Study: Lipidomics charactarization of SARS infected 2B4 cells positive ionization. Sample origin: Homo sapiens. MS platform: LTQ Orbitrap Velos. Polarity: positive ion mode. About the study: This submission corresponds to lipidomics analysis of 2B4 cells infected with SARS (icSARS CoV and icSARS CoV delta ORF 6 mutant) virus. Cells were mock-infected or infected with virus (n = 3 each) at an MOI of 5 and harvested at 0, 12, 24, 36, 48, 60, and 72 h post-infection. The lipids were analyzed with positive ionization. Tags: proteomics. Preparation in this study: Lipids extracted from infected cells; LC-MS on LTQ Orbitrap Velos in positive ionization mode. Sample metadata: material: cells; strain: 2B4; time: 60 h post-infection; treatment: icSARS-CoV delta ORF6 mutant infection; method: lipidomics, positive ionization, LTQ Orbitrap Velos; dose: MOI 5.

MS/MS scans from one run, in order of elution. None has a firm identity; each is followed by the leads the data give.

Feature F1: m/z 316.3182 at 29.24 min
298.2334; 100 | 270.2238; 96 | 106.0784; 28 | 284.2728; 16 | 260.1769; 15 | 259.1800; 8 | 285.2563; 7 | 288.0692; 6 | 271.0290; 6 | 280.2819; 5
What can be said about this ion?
The ion is C19H42NO2+. A better scan would help confirm this.

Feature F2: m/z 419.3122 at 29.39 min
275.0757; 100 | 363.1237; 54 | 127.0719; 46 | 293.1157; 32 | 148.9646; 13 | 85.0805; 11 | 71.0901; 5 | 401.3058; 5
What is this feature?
Ion formula probably C26H43O4+. Some main peaks are unassigned, so the spectrum may be mixed.

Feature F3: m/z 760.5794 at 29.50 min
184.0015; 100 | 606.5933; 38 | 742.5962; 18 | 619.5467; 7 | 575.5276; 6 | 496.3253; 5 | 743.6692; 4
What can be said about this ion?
The ion is C42H83NO8P+.

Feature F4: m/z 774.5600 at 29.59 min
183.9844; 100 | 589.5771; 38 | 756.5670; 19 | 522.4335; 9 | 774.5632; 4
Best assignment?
Ion formula probably C42H81NO9P+. A better scan would help confirm this.

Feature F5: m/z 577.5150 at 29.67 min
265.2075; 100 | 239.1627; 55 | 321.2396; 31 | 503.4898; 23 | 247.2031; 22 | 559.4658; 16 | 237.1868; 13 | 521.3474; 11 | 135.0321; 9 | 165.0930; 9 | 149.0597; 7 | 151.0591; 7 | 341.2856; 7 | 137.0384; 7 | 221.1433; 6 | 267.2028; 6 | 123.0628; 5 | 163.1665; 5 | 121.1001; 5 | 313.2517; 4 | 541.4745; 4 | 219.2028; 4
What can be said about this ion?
The ion is C37H69O4+. A better scan would help confirm this.

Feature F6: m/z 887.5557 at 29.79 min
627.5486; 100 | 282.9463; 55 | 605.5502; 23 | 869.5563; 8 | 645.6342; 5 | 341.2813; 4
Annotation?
Ion C45H85NaO13P+, likely [M+Na]+ of C45H85O13P; structure open. A better scan would help confirm this. Confidence 0.93.
Peak assignments: 627.5486 = C38H75O6+ | 282.9463 = C6H4O11P+

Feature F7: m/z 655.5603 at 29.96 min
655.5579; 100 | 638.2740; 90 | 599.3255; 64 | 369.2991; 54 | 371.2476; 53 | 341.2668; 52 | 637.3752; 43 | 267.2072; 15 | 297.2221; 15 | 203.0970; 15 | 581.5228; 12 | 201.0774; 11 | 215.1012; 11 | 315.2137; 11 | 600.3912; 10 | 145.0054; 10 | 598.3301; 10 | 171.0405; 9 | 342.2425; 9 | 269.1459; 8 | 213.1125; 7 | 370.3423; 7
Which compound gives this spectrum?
The ion is C43H75O4+. A better scan would help confirm this. Some main peaks are unassigned, so the spectrum may be mixed.

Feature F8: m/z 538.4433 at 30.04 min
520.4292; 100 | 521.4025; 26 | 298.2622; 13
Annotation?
Ion formula probably C32H60NO5+. A better scan would help confirm this.

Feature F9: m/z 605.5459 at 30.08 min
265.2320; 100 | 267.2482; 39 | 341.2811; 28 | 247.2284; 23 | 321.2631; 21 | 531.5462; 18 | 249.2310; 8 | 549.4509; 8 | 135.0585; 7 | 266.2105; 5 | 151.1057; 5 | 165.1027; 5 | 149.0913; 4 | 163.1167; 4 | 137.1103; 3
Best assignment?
The ion is C39H73O4+. A better scan would help confirm this.

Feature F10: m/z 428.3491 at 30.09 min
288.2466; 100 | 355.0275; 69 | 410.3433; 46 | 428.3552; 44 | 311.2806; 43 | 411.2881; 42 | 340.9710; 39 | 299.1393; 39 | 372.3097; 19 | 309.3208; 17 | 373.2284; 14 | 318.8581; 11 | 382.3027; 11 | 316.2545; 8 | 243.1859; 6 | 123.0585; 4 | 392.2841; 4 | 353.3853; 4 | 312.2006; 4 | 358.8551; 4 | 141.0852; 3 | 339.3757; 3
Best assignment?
Ion formula probably C28H46NO2+. A better scan would help confirm this.

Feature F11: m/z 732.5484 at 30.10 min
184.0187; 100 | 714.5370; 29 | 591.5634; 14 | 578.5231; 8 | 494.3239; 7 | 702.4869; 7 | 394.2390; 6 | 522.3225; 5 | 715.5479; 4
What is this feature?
Ion formula probably C40H79NO8P+. A better scan would help confirm this. Some main peaks are unassigned, so the spectrum may be mixed.

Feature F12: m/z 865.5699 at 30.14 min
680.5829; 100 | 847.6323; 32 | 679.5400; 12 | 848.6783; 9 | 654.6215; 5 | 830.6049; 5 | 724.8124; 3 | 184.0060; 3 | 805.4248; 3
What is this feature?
Ion formula probably C45H86O13P+. This ion alone may not settle the call. Confidence 0.52.
Peak assignments: 679.5400 = C41H76O5P+

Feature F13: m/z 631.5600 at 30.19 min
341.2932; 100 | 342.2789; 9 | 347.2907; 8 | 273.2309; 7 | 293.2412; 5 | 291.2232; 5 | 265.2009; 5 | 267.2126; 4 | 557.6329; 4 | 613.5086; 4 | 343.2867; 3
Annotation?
The ion is C41H75O4+. A better scan would help confirm this. Some main peaks are unassigned, so the spectrum may be mixed.

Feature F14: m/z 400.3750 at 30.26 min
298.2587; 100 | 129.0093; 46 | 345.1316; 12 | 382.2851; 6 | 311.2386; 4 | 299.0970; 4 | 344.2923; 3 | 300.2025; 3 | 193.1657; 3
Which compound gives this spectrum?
Ion formula probably C24H50NO3+. Some main peaks are unassigned, so the spectrum may be mixed.

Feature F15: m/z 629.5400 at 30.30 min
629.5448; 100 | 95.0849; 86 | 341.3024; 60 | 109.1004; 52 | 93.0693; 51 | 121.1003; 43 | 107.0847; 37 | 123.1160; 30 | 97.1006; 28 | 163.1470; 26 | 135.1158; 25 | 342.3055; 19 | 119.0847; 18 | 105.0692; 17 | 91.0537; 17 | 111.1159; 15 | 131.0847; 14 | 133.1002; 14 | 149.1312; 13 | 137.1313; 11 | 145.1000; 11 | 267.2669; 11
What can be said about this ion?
Small ions: 163.1470 C12H19+, 149.1312 C11H17+, 145.1000 C11H13+, 137.1313 C10H17+, 135.1158 C10H15+, 133.1002 C10H13+, 131.0847 C10H11+, 123.1160 C9H15+, 121.1003 C9H13+, 119.0847 C9H11+, 111.1159 C8H15+, 109.1004 C8H13+, 107.0847 C8H11+, 105.0692 C8H9+, 97.1006 C7H13+, 95.0849 C7H11+, 93.0693 C7H9+, 91.0537 C7H7+. Formula candidates: C36H73N2O6+ (score 0.38, explains 96%). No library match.

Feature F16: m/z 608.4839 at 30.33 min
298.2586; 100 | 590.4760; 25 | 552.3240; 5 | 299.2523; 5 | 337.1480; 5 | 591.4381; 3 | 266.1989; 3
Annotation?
Ion formula probably C36H66NO6+. A better scan would help confirm this.

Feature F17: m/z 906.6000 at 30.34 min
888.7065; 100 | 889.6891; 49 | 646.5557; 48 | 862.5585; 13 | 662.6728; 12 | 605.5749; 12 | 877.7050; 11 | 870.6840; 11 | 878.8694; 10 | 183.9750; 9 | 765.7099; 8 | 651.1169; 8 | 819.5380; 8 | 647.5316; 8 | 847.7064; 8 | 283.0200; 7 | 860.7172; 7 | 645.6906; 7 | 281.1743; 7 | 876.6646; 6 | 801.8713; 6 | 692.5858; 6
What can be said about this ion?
Ion formula probably C47H89NO13P+. Some main peaks are unassigned, so the spectrum may be mixed.

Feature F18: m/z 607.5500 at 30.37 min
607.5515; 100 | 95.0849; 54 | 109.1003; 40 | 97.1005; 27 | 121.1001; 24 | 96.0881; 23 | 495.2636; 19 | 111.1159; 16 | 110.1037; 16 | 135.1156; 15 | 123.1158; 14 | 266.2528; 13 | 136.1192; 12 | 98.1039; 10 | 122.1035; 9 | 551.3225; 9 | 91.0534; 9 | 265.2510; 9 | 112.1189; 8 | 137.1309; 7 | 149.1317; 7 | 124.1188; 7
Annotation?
Small ions: 149.1317 C11H17+, 137.1309 C10H17+, 135.1156 C10H15+, 123.1158 C9H15+, 121.1001 C9H13+, 111.1159 C8H15+, 109.1003 C8H13+, 97.1005 C7H13+, 95.0849 C7H11+, 91.0534 C7H7+. No formula scored well. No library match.

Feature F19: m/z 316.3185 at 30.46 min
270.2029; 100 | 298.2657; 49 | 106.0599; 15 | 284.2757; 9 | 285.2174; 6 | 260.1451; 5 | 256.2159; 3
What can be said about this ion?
Ion formula probably C19H42NO2+.

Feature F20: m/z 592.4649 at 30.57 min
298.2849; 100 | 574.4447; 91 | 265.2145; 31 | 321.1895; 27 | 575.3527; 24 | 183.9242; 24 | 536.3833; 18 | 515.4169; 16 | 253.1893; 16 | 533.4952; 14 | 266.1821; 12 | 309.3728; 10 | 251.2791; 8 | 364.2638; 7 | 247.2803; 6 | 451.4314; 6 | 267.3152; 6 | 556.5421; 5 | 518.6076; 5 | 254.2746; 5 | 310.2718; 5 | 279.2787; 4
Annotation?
The ion is C32H67NO6P+. A better scan would help confirm this.

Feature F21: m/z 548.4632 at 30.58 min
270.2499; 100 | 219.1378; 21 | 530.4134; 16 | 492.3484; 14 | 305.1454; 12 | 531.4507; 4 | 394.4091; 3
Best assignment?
Ion formula probably C34H62NO4+. A better scan would help confirm this.

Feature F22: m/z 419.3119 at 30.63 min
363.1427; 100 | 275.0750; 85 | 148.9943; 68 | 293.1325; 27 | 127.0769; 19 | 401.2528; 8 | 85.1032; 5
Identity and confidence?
Ion formula probably C26H43O4+. A better scan would help confirm this. Some main peaks are unassigned, so the spectrum may be mixed.
